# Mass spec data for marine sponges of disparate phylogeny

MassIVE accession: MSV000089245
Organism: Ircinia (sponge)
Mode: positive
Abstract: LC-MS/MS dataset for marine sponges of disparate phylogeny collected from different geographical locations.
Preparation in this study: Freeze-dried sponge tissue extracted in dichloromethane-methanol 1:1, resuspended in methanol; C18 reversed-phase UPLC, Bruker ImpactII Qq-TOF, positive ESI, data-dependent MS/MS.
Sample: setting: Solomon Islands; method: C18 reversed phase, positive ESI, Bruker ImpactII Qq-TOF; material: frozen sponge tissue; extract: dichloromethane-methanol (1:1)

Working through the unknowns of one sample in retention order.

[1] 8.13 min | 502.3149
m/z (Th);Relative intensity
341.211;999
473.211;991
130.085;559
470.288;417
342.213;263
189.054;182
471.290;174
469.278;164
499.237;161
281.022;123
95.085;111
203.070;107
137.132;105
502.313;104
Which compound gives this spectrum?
Mass differences fit CH4O to 470.288. By mass alone: 95.085 C7H11+. No formula scored well. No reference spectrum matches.

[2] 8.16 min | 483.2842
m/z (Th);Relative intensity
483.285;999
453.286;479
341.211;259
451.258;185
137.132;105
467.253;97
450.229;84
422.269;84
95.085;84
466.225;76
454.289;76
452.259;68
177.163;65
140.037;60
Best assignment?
Mass differences fit CH4O to 451.258. Tentative formulas, best first: C28H39N2O5+ (86% of fragment height). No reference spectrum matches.

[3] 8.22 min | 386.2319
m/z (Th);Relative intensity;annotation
386.232;999;precursor
187.075;156;C12H11O2+
328.226;88;C21H30NO2+
95.085;80;C7H11+
230.082;75;C13H12NO3+
137.132;68;
201.054;58;C12H9O3+
121.101;55;C9H13+
358.201;55;C21H28NO4+
163.039;50;C9H7O3+
109.101;49;C8H13+
189.054;46;C11H9O3+
234.075;46;C12H12NO4+
123.116;44;C9H15+
What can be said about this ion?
C23H32NO4+; most likely C23H31NO4 as [M+H]+. No structure assigned.
Ranked candidates for C23H31NO4 [M+H]+: Stachybotrin B, CC(C)=CCCC(C)=CCCC1(C)Oc2c(c(O)cc3c2CNC3=O)CC1O (0.35) | CC(C)=CCCC(C)=CCCC(C)(O)C1Cc2c(O)cc3c(c2O1)CNC3=O (0.05) | not listed (0.60)

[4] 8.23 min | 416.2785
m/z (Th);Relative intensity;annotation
416.279;999;precursor
414.336;273;
341.211;230;C22H29O3+
95.085;136;C7H11+
192.029;130;C9H6NO4+
384.218;124;
356.258;100;C23H34NO2+
177.164;94;
374.269;88;C23H36NO3+
137.132;73;
87.044;65;C4H7O2+
121.100;64;C9H13+
109.101;64;C8H13+
123.116;60;C9H15+
Identity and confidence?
C25H38NO4+; most likely C25H37NO4 as [M+H]+. No structure assigned.

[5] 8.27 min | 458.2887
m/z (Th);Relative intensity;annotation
341.211;999;C22H29O3+
342.214;249;
189.054;189;C11H9O3+
203.070;91;C12H11O3+
259.133;72;C16H19O3+
137.132;67;
95.086;45;C7H11+
217.086;41;C13H13O3+
177.163;36;
245.117;34;
191.070;32;
238.107;31;
456.275;30;
Which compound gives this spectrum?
Best ion formula, uncertain: C27H40NO5+. This spectrum alone may not be enough to confirm it.

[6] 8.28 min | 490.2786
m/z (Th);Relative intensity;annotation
341.211;999;C22H29O3+
342.214;240;
458.254;120;C26H36NO6+
490.280;108;precursor
189.054;99;C11H9O3+
137.132;60;
259.132;56;C16H19O3+
203.070;44;C12H11O3+
458.288;44;
217.086;36;
308.112;36;
95.085;35;
459.257;35;
168.065;35;
Annotation?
C27H40NO7+; most likely C27H39NO7 as [M+H]+. No structure assigned.

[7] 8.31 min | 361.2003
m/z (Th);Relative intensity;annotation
361.201;999;precursor
168.066;263;
95.086;157;C7H11+
137.132;144;
177.164;137;
343.191;117;C21H27O4+
201.054;110;C12H9O3+
81.070;103;C6H9+
328.227;103;
121.101;101;C9H13+
109.101;87;C8H13+
153.018;80;C7H5O4+
163.148;80;C12H19+
107.085;70;C8H11+
What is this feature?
Best ion formula, uncertain: C21H29O5+.

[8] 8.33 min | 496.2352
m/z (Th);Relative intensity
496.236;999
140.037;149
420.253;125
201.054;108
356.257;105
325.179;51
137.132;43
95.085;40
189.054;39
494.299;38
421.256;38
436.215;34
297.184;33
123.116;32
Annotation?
Mass differences fit C2H4O2 to 436.215. Tentative formulas, best first: C25H38NO7S+ (92% of fragment height). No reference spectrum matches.

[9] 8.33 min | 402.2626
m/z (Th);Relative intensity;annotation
402.263;999;precursor
370.238;147;C23H32NO3+
342.243;130;C22H32NO2+
246.113;109;C14H16NO3+
180.065;85;C9H10NO3+
210.076;78;C10H12NO4+
182.080;51;C9H12NO3+
95.085;50;C7H11+
371.240;42;
234.112;35;C13H16NO3+
119.085;35;C9H11+
152.070;33;C8H10NO2+
343.247;33;
137.132;30;
Identity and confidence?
C24H36NO4+; most likely C24H35NO4 as [M+H]+. No structure assigned.

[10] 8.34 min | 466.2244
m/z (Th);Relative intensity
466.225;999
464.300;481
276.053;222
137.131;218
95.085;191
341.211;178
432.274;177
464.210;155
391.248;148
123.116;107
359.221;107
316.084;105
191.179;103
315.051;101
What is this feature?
By mass alone: 95.085 C7H11+. No formula scored well. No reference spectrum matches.

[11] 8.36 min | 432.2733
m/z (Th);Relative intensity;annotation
114.054;999;C5H8NO2+
432.273;997;precursor
400.248;130;C24H34NO4+
219.064;99;C12H11O4+
86.059;73;C4H8NO+
191.179;71;C14H23+
95.085;52;C7H11+
115.058;52;
401.251;38;
137.132;35;
357.205;34;
What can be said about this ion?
C25H38NO5+; most likely C25H37NO5 as [M+H]+. No structure assigned.

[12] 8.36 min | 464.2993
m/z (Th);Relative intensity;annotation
464.299;999;precursor
137.131;349;
391.248;320;C23H35O5+
432.274;304;C25H38NO5+
461.311;294;
359.221;283;C22H31O4+
341.210;253;
95.085;238;C7H11+
276.053;230;
462.314;204;
373.237;198;C23H33O4+
191.179;192;C14H23+
462.284;165;
331.226;158;C21H31O3+
Identity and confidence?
Best ion formula, uncertain: C26H42NO6+.

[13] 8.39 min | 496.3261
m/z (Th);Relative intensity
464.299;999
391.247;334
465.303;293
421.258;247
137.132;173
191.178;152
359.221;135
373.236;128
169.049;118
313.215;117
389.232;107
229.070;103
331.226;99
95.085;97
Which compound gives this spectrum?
Mass differences fit CH4O to 464.299. By mass alone: 95.085 C7H11+. No formula scored well. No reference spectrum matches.

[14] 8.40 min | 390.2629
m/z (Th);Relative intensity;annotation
358.237;999;C22H32NO3+
208.096;462;C11H14NO3+
168.065;460;C8H10NO3+
390.263;335;precursor
359.240;237;
206.080;203;C11H12NO3+
234.112;181;C13H16NO3+
137.132;116;
219.088;115;
95.085;92;C7H11+
222.112;87;C12H16NO3+
209.100;71;
358.202;68;
388.246;65;
Which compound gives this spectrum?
C23H36NO4+; most likely C23H35NO4 as [M+H]+. No structure assigned.

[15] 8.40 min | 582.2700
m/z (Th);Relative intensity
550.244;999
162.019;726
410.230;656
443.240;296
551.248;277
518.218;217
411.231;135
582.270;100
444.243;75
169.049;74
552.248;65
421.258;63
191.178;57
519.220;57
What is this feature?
Mass differences fit CH4O to 550.244. Tentative formulas, best first: C32H40NO9+ (93% of fragment height). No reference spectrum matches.

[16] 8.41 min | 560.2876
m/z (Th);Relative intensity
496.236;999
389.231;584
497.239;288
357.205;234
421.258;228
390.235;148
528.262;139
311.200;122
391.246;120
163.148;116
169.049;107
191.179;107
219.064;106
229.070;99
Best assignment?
Mass differences fit CH4O to 528.262, C8H13NO5 to 357.205. By mass alone: 163.148 C12H19+. No formula scored well. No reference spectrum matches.

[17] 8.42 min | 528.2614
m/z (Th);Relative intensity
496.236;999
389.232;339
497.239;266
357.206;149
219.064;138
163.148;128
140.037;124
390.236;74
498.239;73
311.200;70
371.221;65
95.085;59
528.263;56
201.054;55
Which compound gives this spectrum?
Mass differences fit CH4O to 496.236. By mass alone: 163.148 C12H19+, 95.085 C7H11+. No formula scored well. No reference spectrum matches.

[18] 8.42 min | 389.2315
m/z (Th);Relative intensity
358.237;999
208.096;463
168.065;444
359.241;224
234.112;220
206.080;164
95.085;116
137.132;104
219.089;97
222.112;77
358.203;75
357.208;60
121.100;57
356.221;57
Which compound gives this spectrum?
By mass alone: 95.085 C7H11+. No formula scored well. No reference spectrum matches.

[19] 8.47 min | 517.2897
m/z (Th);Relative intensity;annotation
414.263;999;C25H36NO4+
517.291;946;precursor
458.254;418;C26H36NO6+
415.267;240;
396.253;228;C25H34NO3+
459.257;104;
201.054;82;C12H9O3+
397.256;68;
382.237;63;C24H32NO3+
440.244;62;C26H34NO5+
515.320;38;
137.132;36;
416.271;35;
470.251;34;
Identity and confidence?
Best ion formula, uncertain: C28H41N2O7+.

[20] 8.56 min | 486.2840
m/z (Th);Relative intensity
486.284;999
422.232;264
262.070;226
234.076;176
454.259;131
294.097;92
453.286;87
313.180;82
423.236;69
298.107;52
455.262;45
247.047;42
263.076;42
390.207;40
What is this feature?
Mass differences fit CH4O to 454.259. No formula scored well. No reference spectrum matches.

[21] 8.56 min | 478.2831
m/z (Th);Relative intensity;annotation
341.211;999;C22H29O3+
478.279;542;precursor
210.076;222;C10H12NO4+
342.214;204;
256.081;193;C11H14NO6+
446.261;168;
180.065;162;C9H10NO3+
189.054;155;C11H9O3+
150.054;155;C8H8NO2+
240.087;122;C11H14NO5+
238.070;91;C11H12NO5+
216.101;88;C13H14NO2+
178.049;84;C9H8NO3+
262.108;75;C14H16NO4+
What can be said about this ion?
Best ion formula, uncertain: C26H40NO7+.

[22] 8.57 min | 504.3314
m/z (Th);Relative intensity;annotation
341.211;999;C22H29O3+
342.214;244;
189.054;102;C11H9O3+
259.132;71;C16H19O3+
203.070;44;C12H11O3+
472.307;42;C28H42NO5+
137.132;39;
217.085;38;
343.219;35;
177.163;32;
Annotation?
Best ion formula, uncertain: C29H46NO6+.

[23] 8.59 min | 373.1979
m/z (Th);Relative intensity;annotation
373.198;999;precursor
371.234;84;
95.085;78;C7H11+
343.189;53;C19H28NaO4+
179.044;46;
341.174;42;C19H26NaO4+
361.200;40;
191.179;38;C14H23+
177.163;36;
358.200;36;
137.133;36;
109.100;36;C8H13+
107.085;31;C8H11+
359.186;31;
Best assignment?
C20H30NaO5+; most likely C20H30O5 as [M+Na]+. No structure assigned.

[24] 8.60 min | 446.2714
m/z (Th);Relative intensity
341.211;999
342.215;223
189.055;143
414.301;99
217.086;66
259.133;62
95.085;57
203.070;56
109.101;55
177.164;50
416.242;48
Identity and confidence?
By mass alone: 109.101 C8H13+, 95.085 C7H11+. No formula scored well. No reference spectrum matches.

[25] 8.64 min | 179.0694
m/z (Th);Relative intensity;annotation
179.070;999;precursor
177.054;807;
161.059;304;C10H9O2+
123.044;288;C7H7O2+
103.054;234;C8H7+
105.069;232;C8H9+
133.064;197;C9H9O+
115.054;113;C9H7+
77.038;96;C6H5+
79.054;75;C6H7+
131.049;66;C9H7O+
151.075;66;C9H11O2+
139.038;56;C7H7O3+
143.048;52;C10H7O+
What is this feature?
The ion is C10H11O3+.

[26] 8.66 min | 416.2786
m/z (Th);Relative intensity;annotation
416.280;999;precursor
119.085;167;C9H11+
356.259;137;C23H34NO2+
372.218;97;C22H30NO4+
374.270;79;C23H36NO3+
87.044;62;C4H7O2+
107.085;56;C8H11+
137.132;56;
341.210;55;C22H29O3+
177.164;55;
180.029;53;C8H6NO4+
95.085;49;C7H11+
220.132;42;C13H18NO2+
What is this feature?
C25H38NO4+; most likely C25H37NO4 as [M+H]+. No structure assigned.
Ranked candidates for C25H37NO4 [M+H]+: CC(=O)OCC1(C)CCCC2(C)C1CCC1(C)C3=CCN(CC(=O)O)C=C3CCC12 (0.12) | not listed (0.88)

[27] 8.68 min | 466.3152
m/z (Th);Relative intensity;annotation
434.290;999;C25H40NO5+
391.247;255;C23H35O5+
435.293;236;
373.237;140;C23H33O4+
359.222;135;
137.132;133;
95.085;113;C7H11+
331.226;109;C21H31O3+
313.216;107;
341.212;91;
191.179;77;C14H23+
184.073;74;
421.259;74;C24H37O6+
466.314;59;precursor
Identity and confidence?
C26H44NO6+; most likely C26H43NO6 as [M+H]+. No structure assigned.

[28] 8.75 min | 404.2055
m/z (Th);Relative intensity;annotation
137.132;999;
404.206;761;precursor
126.018;517;C5H4NO3+
95.085;420;C7H11+
230.044;363;C12H8NO4+
214.034;312;C8H8NO6+
280.081;300;C13H14NO6+
177.163;258;
109.101;207;C8H13+
81.070;162;C6H9+
98.023;160;C4H4NO2+
121.101;152;C9H13+
402.263;151;
191.178;141;C14H23+
Which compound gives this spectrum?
C22H30NO6+; most likely C22H29NO6 as [M+H]+. No structure assigned.

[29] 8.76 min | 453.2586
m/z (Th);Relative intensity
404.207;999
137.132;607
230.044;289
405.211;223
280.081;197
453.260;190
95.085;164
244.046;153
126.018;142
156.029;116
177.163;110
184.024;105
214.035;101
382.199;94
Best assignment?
Tentative formulas, best first: C23H37N2O7+ (90% of fragment height). If C23H37N2O7+: peaks explained: 404.207 C22H30NO6+, 382.199 C23H28NO4+, 280.081 C13H14NO6+, 244.046 C9H10NO7+, 230.044 C12H8NO4+, 214.035 C8H8NO6+, 184.024 C7H6NO5+, 156.029 C6H6NO4+, 126.018 C5H4NO3+, 95.085 C7H11+. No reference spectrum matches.
